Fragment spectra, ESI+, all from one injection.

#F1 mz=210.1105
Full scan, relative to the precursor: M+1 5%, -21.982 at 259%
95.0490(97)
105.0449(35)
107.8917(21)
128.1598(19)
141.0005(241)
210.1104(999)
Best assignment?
Ion formula probably C9H17NNaO3+. Another ion of the same compound would help confirm this. Observed at 33 s. Collision energy 30.

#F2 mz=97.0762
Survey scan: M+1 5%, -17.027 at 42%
69.0450(105) C3H5N2+ (loss of C2H4)
82.0526(26)
97.0763(999) C5H9N2+ (precursor)
Best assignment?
Likely formula C5H8N2 ([M+H]+, ion C5H9N2+). (p = 0.85). Observed at 33 s. Collision energy 30.
Ranked candidates for C5H8N2 [M+H]+: 1-ethylimidazole, CCn1ccnc1, p=0.14 | 5-ethyl-1H-imidazole, CCc1cnc[nH]1, p=0.06 | 2-ethyl-1H-imidazole, CCc1ncc[nH]1, p=0.05 | something else, p=0.75

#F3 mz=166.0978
120.0811(153)
124.0872(999) C6H10N3+ (loss of C2H2O)
125.0714(83) C6H9N2O+ (loss of C2H3N)
166.0982(390) C8H12N3O+ (precursor)
Annotation?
Likely formula C8H11N3O ([M+H]+, ion C8H12N3O+). (p = 0.86). Observed at 34 s. Collision energy 30.

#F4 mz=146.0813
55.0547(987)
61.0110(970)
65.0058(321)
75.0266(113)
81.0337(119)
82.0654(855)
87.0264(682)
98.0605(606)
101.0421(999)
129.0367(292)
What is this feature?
Composition C6H12NO3+; not identified further. The spectrum may be mixed. Observed at 34 s. Collision energy 30.

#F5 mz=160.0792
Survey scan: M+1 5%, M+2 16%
53.0390(284) C4H5+
65.0059(179) CH5OS+ (loss of C6H9N)
67.0545(254) C5H7+ (loss of C2H7NOS)
69.0702(273) C5H9+ (loss of C2H5NOS)
79.0544(150) C6H7+ (loss of CH7NOS)
95.0493(999) C6H7O+ (loss of CH7NS)
96.0809(811) C6H10N+ (loss of CH4OS)
105.0450(386)
142.9961(730)
160.0791(606) C7H14NOS+ (precursor)
Which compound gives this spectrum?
Tentatively 6-methylsulfinylhexanenitrile, C[S+]([O-])CCCCCC#N or a related isomer (C7H13NOS, [M+H]+). (p = 0.51). Observed at 34 s. Collision energy 30.
Ranked candidates for C7H13NOS [M+H]+: 6-methylsulfinylhexanenitrile, C[S+]([O-])CCCCCC#N, p=0.37 | 6-(methylthio)hexanenitrile oxide, CSCCCCCC#[N+][O-], p=0.07 | something else, p=0.56

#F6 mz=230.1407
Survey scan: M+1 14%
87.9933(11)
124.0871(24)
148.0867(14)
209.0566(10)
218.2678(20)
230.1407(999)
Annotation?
Ion formula probably C12H16N5+. A better scan would help confirm this. Observed at 35 s. Collision energy 30.

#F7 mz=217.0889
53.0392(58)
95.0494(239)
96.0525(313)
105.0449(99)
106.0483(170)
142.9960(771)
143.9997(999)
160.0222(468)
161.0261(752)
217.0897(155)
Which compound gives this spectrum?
Probably not a sample metabolite as such: magnesium adduct ion, MgC4H16N3O4Na+. (p = 0.55). Observed at 35 s. Collision energy 30.

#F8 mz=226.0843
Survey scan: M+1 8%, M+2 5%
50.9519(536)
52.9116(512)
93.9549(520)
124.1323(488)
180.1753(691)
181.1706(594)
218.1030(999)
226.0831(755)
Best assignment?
Composition C9H17KNO3+; not identified further. Another ion of the same compound would help confirm this. Observed at 36 s. Collision energy 30.

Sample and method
Organism or sample type: Arabidopsis thaliana
Acquired on: Thermo Q Exactive HF hybrid Orbitrap
Material: plant tissue
Method: HILIC amide, positive mode
Dataset: Arabidopsis Nit1 knockout metabolomics
